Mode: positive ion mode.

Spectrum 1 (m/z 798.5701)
184.0742 (1.000)
798.5666 (0.258) C44H81NO9P+ precursor
185.0761 (0.163)
174.1363 (0.138)
451.1662 (0.091)
286.2329 (0.079)
211.1401 (0.077)
369.2335 (0.077)
343.2216 (0.072)
359.2549 (0.072) C23H35O3+
173.1412 (0.070)
199.1327 (0.070) C11H19O3+
105.0694 (0.069) C8H9+
475.1532 (0.069)
301.2013 (0.067) C16H29O5+
796.7147 (0.067)
241.1162 (0.066)
99.0048 (0.064)
Assignment: Tentatively the lipid PC 36:4;O (C44H80NO9P, [M+H]+). This scan alone may not settle the call. Eluted at 8.6 min.

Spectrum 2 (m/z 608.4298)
184.0725 (1.000) C5H15NO4P+
605.4229 (0.197)
237.1100 (0.117) C13H17O4+
179.1117 (0.105)
444.3579 (0.089) C25H51NO3P+
483.3588 (0.088) C28H52O4P+
163.0855 (0.086)
126.0059 (0.083)
300.9189 (0.080)
281.1253 (0.079)
418.1302 (0.074)
573.2624 (0.074)
185.0781 (0.072)
186.0765 (0.066)
265.0840 (0.066)
340.2462 (0.066) C19H34NO4+
167.0667 (0.063)
469.1522 (0.063)
Assignment: Likely the lipid PC 23:0 (C31H62NO8P, [M+H]+). Eluted at 6.8 min.

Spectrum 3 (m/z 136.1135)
121.0888 (1.000)
120.0800 (0.364) C8H10N+ (CH4 lost)
134.0921 (0.322)
136.1136 (0.223) C9H14N+ precursor
105.0600 (0.183)
116.9289 (0.167)
115.0534 (0.157)
93.0698 (0.144) C7H9+ (C2H5N lost)
118.0614 (0.136)
122.0936 (0.136)
97.9562 (0.128)
107.0556 (0.113)
122.1464 (0.042)
Assignment: Ion formula probably C9H14N+. This scan alone may not settle the call. Eluted at 7.8 min.

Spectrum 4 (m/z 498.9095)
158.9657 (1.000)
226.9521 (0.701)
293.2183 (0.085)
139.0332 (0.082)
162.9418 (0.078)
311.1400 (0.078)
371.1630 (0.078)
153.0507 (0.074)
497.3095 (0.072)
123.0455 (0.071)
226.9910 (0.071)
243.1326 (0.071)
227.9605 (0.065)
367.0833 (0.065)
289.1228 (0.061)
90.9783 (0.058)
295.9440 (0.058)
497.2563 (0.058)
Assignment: Reads as inorganic or metal-containing ion. This scan alone may not settle the call. Eluted at 11.7 min.

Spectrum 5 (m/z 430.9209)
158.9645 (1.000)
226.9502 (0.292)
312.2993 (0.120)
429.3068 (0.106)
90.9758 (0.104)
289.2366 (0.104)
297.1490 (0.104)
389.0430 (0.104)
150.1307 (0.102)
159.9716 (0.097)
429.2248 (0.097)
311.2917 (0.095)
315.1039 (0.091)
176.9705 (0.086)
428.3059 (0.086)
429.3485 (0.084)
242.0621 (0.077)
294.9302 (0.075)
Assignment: Reads as inorganic or metal-containing ion. This scan alone may not settle the call. Eluted at 11.4 min.

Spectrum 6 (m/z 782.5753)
184.0742 (1.000)
764.5582 (0.499) C44H79NO7P+ (H2O lost)
765.5536 (0.222)
465.9530 (0.152)
413.2529 (0.127)
447.8871 (0.117)
537.8262 (0.117)
488.8233 (0.113)
779.2836 (0.111)
394.0327 (0.109)
158.9610 (0.107)
320.8603 (0.101)
124.9966 (0.099)
363.9242 (0.099)
226.9584 (0.095)
679.4686 (0.095) C39H68O7P+
716.4800 (0.091)
205.0480 (0.089)
Assignment: Likely the lipid PC 36:4 (C44H80NO8P, [M+H]+). Eluted at 9.1 min.

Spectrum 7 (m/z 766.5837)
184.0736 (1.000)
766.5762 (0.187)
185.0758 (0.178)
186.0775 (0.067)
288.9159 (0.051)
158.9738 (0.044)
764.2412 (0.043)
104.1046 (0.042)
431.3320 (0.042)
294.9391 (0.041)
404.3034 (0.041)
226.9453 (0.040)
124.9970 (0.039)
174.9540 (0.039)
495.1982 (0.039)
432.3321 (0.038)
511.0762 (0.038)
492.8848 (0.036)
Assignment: Ion formula probably C44H81NO7P+. This scan alone may not settle the call. Eluted at 8.7 min.

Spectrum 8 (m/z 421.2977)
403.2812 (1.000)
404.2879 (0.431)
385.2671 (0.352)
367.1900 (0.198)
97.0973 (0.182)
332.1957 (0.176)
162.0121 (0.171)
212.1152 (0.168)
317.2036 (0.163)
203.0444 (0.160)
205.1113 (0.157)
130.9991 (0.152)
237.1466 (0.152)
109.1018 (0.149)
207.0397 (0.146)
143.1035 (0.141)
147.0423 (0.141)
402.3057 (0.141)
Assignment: Ion formula probably C25H41O5+. This scan alone may not settle the call. Some main peaks are unassigned, so the spectrum may be mixed. Eluted at 7.3 min.

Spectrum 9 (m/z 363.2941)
179.1438 (1.000) C12H19O+
123.0814 (0.305) C8H11O+
158.9607 (0.251)
180.1544 (0.201)
363.2929 (0.137) C23H39O3+ precursor
111.0855 (0.114)
151.1092 (0.109)
150.1420 (0.107)
307.2484 (0.107)
123.1176 (0.106) C9H15+
159.1170 (0.101) C12H15+
109.0632 (0.100) C7H9O+
109.1038 (0.098)
119.0851 (0.096) C9H11+
194.1598 (0.096)
137.0951 (0.095) C9H13O+
289.2466 (0.092)
226.9621 (0.088)
Assignment: Ion formula probably C23H39O3+. This scan alone may not settle the call. Eluted at 9.0 min.

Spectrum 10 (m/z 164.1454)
135.1036 (1.000)
134.0973 (0.607) C9H12N+ (C2H6 lost)
136.1065 (0.365)
148.1132 (0.328) C10H14N+ (CH4 lost)
120.0815 (0.275) C8H10N+ (C3H8 lost)
146.0968 (0.261)
164.1435 (0.256) C11H18N+ precursor
149.1223 (0.238)
122.0966 (0.150) C8H12N+ (C3H6 lost)
132.0637 (0.150)
121.0876 (0.143)
106.0676 (0.139)
117.0620 (0.115)
118.0589 (0.115)
150.0905 (0.106)
119.0818 (0.090)
136.8823 (0.083)
91.0577 (0.065)
Assignment: Ion C11H18N+, likely [M+H]+ of C11H17N; structure open. This scan alone may not settle the call. Eluted at 9.0 min.

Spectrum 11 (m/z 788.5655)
729.4824 (1.000) C41H71NaO7P+ (C3H9N lost)
730.4963 (0.427)
184.0740 (0.365)
730.4059 (0.260)
204.0385 (0.240) C5H12NNaO4P+
565.7068 (0.233)
627.0398 (0.229)
365.1151 (0.222)
200.9460 (0.212)
446.9185 (0.212)
501.7715 (0.205)
227.9667 (0.198)
226.9552 (0.184)
362.9280 (0.177)
431.2871 (0.177)
677.3361 (0.167)
311.1474 (0.160)
425.2166 (0.160)
Assignment: Ion formula probably C44H80NNaO7P+. This ion alone may not settle the call. Eluted at 8.7 min.

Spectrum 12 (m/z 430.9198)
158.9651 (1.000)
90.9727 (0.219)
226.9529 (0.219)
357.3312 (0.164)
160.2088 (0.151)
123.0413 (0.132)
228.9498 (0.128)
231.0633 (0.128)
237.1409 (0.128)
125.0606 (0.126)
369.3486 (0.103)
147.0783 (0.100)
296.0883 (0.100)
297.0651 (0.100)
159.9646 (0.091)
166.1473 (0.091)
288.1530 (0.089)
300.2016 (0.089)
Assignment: Reads as inorganic or metal-containing ion. This scan alone may not settle the call. Eluted at 10.9 min.

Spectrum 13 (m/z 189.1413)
134.0954 (1.000) C9H12N+ (C3H5N lost)
149.1203 (0.502)
135.0997 (0.261)
159.0930 (0.175) C10H11N2+ (C2H6 lost)
144.0805 (0.132) C10H10N+ (C2H7N lost)
150.1236 (0.123)
119.0729 (0.112)
160.1117 (0.112) C11H14N+ (CH3N lost)
157.0745 (0.107)
134.1199 (0.105)
174.1150 (0.097)
100.9567 (0.094)
176.0899 (0.094)
146.0890 (0.092)
173.1079 (0.086) C11H13N2+ (CH4 lost)
148.1170 (0.085)
187.1194 (0.085)
145.0761 (0.083) C9H9N2+ (C3H8 lost)
Assignment: Ion formula probably C12H17N2+. This scan alone may not settle the call. Eluted at 11.6 min.

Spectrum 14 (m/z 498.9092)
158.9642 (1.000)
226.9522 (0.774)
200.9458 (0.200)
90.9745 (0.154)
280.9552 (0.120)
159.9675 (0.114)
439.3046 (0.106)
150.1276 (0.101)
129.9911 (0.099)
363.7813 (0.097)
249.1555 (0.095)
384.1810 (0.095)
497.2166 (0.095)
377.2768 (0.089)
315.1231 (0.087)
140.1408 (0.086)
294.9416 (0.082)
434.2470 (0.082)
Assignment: Reads as inorganic or metal-containing ion. This scan alone may not settle the call. Eluted at 10.6 min.

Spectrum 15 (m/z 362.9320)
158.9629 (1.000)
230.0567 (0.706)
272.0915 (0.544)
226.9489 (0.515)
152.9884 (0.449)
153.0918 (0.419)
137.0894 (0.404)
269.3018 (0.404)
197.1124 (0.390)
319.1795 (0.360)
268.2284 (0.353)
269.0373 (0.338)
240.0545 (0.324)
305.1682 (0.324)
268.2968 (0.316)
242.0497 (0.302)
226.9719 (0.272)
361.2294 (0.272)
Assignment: Reads as inorganic or metal-containing ion. This scan alone may not settle the call. Eluted at 10.7 min.

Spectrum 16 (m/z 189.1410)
134.0963 (1.000) C9H12N+ (C3H5N lost)
149.1191 (0.549)
135.1001 (0.198)
173.1087 (0.196) C11H13N2+ (CH4 lost)
175.1347 (0.155)
148.1145 (0.150)
159.0945 (0.149)
120.0833 (0.113)
174.1284 (0.106)
115.0517 (0.096)
121.0876 (0.096)
150.1251 (0.093)
107.0844 (0.079) C8H11+ (C4H6N2 lost)
122.0739 (0.074)
173.0851 (0.074)
91.0561 (0.064) C7H7+ (C5H10N2 lost)
63.9396 (0.061)
145.0863 (0.054)
Assignment: Ion C12H17N2+, likely [M+H]+ of C12H16N2; structure open. Eluted at 11.1 min.

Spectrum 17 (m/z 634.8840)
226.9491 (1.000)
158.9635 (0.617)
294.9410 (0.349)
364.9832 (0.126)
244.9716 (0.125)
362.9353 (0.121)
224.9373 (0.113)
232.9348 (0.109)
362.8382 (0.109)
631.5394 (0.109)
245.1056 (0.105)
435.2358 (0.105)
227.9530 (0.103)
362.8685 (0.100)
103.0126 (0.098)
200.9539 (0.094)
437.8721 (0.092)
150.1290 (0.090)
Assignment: Reads as inorganic or metal-containing ion. This scan alone may not settle the call. Eluted at 10.6 min.

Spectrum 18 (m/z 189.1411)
134.0951 (1.000) C9H12N+ (C3H5N lost)
149.1210 (0.461)
150.0986 (0.203)
146.0953 (0.200) C10H12N+ (C2H5N lost)
134.1193 (0.194)
119.0564 (0.182)
170.0772 (0.182)
172.1155 (0.170)
106.9056 (0.161)
129.9596 (0.161)
174.1266 (0.158)
189.1419 (0.148)
160.0906 (0.139)
145.0771 (0.130) C9H9N2+ (C3H8 lost)
173.0986 (0.118)
159.0901 (0.103) C10H11N2+ (C2H6 lost)
148.9233 (0.085)
118.0661 (0.073) C8H8N+ (C4H9N lost)
Assignment: Ion C12H17N2+, likely [M+H]+ of C12H16N2; structure open. This scan alone may not settle the call. Eluted at 9.4 min.

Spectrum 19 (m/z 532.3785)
473.3013 (1.000) C23H47NaO6P+ (C3H9N lost)
474.3065 (0.341)
104.1060 (0.299) C5H14NO+
146.9794 (0.116)
263.0954 (0.100)
529.3157 (0.096)
153.0929 (0.089)
229.0621 (0.089)
461.3747 (0.087) C26H54O4P+ (H2NNaO2 lost)
105.1127 (0.086)
255.1127 (0.086)
243.1021 (0.085)
327.3830 (0.080)
105.0678 (0.079)
401.2736 (0.079)
437.0475 (0.079)
472.2747 (0.073)
449.2595 (0.072)
Assignment: Tentatively the lipid LPC O-18:0 (C26H56NO6P, [M+Na]+). Eluted at 6.9 min.

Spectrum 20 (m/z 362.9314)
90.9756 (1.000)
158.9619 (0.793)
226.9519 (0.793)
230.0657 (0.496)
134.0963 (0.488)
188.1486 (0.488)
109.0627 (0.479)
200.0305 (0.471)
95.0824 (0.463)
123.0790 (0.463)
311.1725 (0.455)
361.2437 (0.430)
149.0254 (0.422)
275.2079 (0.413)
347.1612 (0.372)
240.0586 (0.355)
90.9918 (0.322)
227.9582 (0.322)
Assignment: Reads as inorganic or metal-containing ion. This scan alone may not settle the call. Eluted at 10.1 min.

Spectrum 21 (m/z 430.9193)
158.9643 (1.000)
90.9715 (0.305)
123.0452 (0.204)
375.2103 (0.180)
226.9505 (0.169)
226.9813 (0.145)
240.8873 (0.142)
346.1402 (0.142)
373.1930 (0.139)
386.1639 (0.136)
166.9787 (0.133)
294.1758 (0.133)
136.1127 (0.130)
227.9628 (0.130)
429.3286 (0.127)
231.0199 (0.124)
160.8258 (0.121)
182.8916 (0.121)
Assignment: Reads as inorganic or metal-containing ion. This scan alone may not settle the call. Eluted at 9.7 min.

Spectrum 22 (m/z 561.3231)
195.0032 (1.000)
367.3190 (0.650)
267.1712 (0.215)
428.7566 (0.209)
347.2082 (0.202)
261.0521 (0.199)
411.1918 (0.199)
437.3417 (0.195) C23H50O5P+
301.1327 (0.192)
312.8553 (0.185)
425.2775 (0.185)
173.0170 (0.178)
267.1289 (0.172)
447.2610 (0.172)
336.8806 (0.165)
559.3290 (0.162)
305.9174 (0.158)
233.1153 (0.155)
Assignment: Ion formula probably C26H51NaO9P+. Eluted at 7.4 min.

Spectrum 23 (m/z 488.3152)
445.2668 (1.000) C21H43NaO6P+ (C2H5N lost)
176.9921 (0.800) C3H7NaO5P+
446.2682 (0.359)
120.9667 (0.336) C2H2O4P+
195.0020 (0.197) C3H9NaO6P+
177.9922 (0.174)
447.2712 (0.161)
365.2975 (0.136)
427.2610 (0.134) C21H41NaO5P+ (C2H7NO lost)
294.3167 (0.131) C20H40N+
428.2589 (0.108)
348.9911 (0.105)
291.2658 (0.101)
267.9790 (0.098)
117.0884 (0.095)
346.2860 (0.089)
105.1044 (0.085)
377.0336 (0.085)
Assignment: Tentatively the lipid LPE O-18:1 (C23H48NO6P, [M+Na]+). Eluted at 6.9 min.

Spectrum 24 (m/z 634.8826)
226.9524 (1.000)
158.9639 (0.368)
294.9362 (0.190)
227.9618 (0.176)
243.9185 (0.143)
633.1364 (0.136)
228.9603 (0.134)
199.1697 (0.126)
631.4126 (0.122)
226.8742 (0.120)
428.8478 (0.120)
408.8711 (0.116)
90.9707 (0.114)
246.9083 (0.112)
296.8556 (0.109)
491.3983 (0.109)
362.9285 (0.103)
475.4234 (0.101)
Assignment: Reads as inorganic or metal-containing ion. This scan alone may not settle the call. Eluted at 10.0 min.

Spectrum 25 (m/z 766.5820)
184.0743 (1.000)
226.9539 (0.283)
393.3014 (0.267) C24H41O4+
395.3153 (0.109) C24H43O4+
382.3187 (0.100)
362.9358 (0.097)
158.9650 (0.091)
185.0702 (0.091)
193.0801 (0.084)
216.9345 (0.082)
509.1313 (0.082)
295.1265 (0.081)
638.4280 (0.079)
685.7159 (0.079)
286.8973 (0.075)
463.2610 (0.072)
564.7271 (0.072)
366.9082 (0.070)
Assignment: Ion formula probably C44H81NO7P+. This scan alone may not settle the call. Eluted at 9.4 min.

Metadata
Organism or sample type: Acropora yongei
Instrument: maXis
Preparation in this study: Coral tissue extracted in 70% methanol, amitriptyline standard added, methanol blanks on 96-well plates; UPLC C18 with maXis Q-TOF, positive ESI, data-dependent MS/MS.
Sample: extract: 70% methanol; method: C18 UPLC, positive ESI, maXis Q-TOF; material: coral tissue extract
Project: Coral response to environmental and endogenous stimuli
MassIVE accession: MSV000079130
